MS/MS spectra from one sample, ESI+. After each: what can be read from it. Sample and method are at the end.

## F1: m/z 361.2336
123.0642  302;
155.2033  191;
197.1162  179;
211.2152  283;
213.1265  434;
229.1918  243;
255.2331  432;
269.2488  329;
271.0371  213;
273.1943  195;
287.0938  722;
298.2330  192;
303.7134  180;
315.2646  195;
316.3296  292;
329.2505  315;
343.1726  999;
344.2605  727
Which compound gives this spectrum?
Tentative composition C17H33N2O6+. This ion alone may not settle the call. Much of the strong signal is not assigned to this ion. Elutes at 4.4 min.

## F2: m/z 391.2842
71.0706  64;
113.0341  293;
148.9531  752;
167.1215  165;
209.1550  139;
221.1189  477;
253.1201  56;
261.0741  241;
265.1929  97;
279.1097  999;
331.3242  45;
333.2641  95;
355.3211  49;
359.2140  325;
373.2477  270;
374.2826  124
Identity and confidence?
Tentative composition C24H39O4+. Much of the strong signal is not assigned to this ion. Elutes at 4.5 min.

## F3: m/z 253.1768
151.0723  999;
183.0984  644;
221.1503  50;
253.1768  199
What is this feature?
No formula scored well. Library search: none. Elutes at 5.1 min.

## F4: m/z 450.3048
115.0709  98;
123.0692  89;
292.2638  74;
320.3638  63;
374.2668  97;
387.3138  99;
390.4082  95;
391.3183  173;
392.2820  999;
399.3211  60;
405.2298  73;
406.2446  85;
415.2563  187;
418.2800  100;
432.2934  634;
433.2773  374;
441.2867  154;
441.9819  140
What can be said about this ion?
Neutral losses: NH3 to 433.2773, H2O to 432.2934, CH4O to 418.2800. No formula scored well. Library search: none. Elutes at 5.9 min.

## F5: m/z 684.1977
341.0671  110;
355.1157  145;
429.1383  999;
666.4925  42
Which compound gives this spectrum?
Likely siloxane background ion. A better scan would help confirm this. Elutes at 7.1 min.

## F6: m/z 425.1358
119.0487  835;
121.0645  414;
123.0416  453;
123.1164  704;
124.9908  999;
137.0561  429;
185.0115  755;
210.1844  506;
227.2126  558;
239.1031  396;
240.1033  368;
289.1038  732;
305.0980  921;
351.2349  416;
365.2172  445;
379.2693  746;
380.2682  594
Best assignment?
Tentative composition C22H26KO6+. This ion alone may not settle the call. Elutes at 7.4 min.

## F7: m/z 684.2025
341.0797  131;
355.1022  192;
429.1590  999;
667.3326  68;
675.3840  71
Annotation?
Likely siloxane background ion. A better scan would help confirm this. Elutes at 8.7 min.

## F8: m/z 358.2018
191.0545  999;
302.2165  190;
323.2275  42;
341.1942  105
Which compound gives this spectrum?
Ion formula C21H28NO4+; adduct and structure open. A better scan would help confirm this. Much of the strong signal is not assigned to this ion. Elutes at 9.1 min.

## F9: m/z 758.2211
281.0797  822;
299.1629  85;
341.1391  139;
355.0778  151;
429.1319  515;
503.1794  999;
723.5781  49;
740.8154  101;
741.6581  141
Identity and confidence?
Likely siloxane background ion. A better scan would help confirm this. Elutes at 9.7 min.

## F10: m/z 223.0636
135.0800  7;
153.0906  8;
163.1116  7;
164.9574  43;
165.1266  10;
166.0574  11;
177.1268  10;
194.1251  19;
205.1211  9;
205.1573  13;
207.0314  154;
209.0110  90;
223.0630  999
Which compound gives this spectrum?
Likely siloxane background ion. Elutes at 10.4 min.

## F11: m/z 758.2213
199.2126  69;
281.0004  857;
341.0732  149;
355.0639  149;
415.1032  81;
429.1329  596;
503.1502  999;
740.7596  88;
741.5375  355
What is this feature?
Likely siloxane background ion. A better scan would help confirm this. Elutes at 10.9 min.

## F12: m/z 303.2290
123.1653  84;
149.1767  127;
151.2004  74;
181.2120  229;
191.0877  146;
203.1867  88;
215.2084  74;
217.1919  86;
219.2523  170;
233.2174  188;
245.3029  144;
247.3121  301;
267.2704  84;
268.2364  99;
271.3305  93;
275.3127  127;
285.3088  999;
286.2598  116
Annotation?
Ion formula C18H32NaO2+; adduct and structure open. This ion alone may not settle the call. Much of the strong signal is not assigned to this ion. Elutes at 11.8 min.

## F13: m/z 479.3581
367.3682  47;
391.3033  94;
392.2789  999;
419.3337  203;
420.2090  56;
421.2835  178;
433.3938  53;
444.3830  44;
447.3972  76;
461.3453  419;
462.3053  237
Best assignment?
Neutral losses: H2O to 461.3453. Ranked ion formulas (unconfirmed): C26H47N4O4+ 0.29. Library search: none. Elutes at 12.1 min.

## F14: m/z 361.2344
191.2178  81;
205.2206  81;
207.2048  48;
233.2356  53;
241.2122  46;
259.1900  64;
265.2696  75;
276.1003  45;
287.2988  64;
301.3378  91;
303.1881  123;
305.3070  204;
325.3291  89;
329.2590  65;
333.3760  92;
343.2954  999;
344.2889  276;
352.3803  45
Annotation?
Tentative composition C20H34NaO4+. This ion alone may not settle the call. Elutes at 15.1 min.

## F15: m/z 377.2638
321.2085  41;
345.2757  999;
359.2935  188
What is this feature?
Ranked ion formulas (unconfirmed): C18H37N2O6+ 0.19. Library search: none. Elutes at 15.4 min.

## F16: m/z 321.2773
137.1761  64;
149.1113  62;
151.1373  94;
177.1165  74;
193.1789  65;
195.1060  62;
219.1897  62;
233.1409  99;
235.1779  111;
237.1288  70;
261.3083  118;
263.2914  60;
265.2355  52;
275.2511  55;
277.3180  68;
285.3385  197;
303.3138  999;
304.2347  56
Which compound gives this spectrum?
Ion formula C21H37O2+; adduct and structure open. A better scan would help confirm this. Much of the strong signal is not assigned to this ion. Elutes at 15.4 min.

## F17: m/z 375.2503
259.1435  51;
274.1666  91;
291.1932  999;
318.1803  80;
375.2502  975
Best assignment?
No formula scored well. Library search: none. Elutes at 16.1 min.

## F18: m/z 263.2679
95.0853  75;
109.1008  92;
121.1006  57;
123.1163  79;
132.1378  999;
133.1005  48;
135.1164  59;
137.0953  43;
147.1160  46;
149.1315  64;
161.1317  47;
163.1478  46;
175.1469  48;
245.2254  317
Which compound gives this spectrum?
Tentative composition C14H35N2O2+. Elutes at 16.4 min.
Fragment ions: 95.0853 C7H11+ | 109.1008 C8H13+ | 121.1006 C9H13+ | 123.1163 C9H15+ | 132.1378 C7H18NO+ | 135.1164 C10H15+

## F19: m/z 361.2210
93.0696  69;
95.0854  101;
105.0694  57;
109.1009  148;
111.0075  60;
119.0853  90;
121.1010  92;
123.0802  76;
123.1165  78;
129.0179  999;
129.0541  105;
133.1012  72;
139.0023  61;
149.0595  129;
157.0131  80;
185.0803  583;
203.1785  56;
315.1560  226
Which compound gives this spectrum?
[M+H]+ of C18H32O7; probably Tributyl citrate, CCCCOC(=O)CC(O)(CC(=O)OCCCC)C(=O)OCCCC or a near isomer. Likely class: Carboxylic acids and derivatives. Elutes at 16.6 min.
Structure candidates for C18H32O7 [M+H]+, most likely first: Tributyl citrate, CCCCOC(=O)CC(O)(CC(=O)OCCCC)C(=O)OCCCC, p=43% | tris(2-methylpropyl) 2-hydroxypropane-1,2,3-tricarboxylate, CC(C)COC(=O)CC(O)(CC(=O)OCC(C)C)C(=O)OCC(C)C, p=11% | 5-hexoxy-3-hexoxycarbonyl-3-hydroxy-5-oxopentanoic acid, CCCCCCOC(=O)CC(O)(CC(=O)O)C(=O)OCCCCCC, p=7% | CCCCCCOC(=O)CC(O)(CC(=O)OCCCCCC)C(=O)O, p=6% | tributyl 1-hydroxypropane-1,2,3-tricarboxylate, CCCCOC(=O)CC(C(=O)OCCCC)C(O)C(=O)OCCCC, p=5% | other, p=28%
Fragment ions: 93.0696 C7H9+ | 95.0854 C7H11+ | 105.0694 C8H9+ | 109.1009 C8H13+ | 111.0075 C5H3O3+ | 119.0853 C9H11+ | 121.1010 C9H13+ | 123.0802 C8H11O+ | 123.1165 C9H15+ | 129.0179 C5H5O4+ | 129.0541 C6H9O3+ | 133.1012 C10H13+ | 149.0595 C9H9O2+ | 157.0131 C6H5O5+ | 185.0803 C9H13O4+ | 203.1785 C15H23+

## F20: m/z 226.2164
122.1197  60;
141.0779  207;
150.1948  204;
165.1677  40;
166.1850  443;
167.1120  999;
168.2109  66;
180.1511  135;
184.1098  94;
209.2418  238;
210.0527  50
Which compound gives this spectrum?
Tentative composition C14H28NO+. Much of the strong signal is not assigned to this ion. Elutes at 17.0 min.

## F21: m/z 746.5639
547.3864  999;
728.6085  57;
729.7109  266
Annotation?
Tentative composition C37H80NO13+. A better scan would help confirm this. Much of the strong signal is not assigned to this ion. Elutes at 19.0 min.

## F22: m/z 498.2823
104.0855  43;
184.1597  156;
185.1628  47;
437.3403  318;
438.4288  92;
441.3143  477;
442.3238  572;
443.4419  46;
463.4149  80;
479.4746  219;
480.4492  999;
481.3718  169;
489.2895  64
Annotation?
Tentative composition C22H45NO9P+. Much of the strong signal is not assigned to this ion. Elutes at 19.7 min.

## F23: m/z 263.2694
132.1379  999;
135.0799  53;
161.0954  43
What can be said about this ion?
Tentative composition C14H35N2O2+. Elutes at 20.6 min.
Fragment ions: 132.1379 C7H18NO+

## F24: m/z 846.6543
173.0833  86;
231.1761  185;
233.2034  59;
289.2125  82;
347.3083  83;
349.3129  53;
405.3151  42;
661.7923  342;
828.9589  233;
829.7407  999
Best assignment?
Tentative composition C43H92NO14+. A better scan would help confirm this. Much of the strong signal is not assigned to this ion. Elutes at 21.2 min.

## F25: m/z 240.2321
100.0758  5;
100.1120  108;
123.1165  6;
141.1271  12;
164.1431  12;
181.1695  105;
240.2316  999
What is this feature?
Tentative composition C15H30NO+. Elutes at 21.8 min.
Fragment ions: 100.0758 C5H10NO+ | 100.1120 C6H14N+ | 123.1165 C9H15+ | 141.1271 C9H17O+ (loss of C6H13N) | 240.2316 precursor

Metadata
Species: Homo sapiens
Instrument: LTQ Orbitrap Velos
Treatment: mock infection (control)
Method: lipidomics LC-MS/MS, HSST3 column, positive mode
Material: primary lung fibroblasts
Time: 12 h
Dataset: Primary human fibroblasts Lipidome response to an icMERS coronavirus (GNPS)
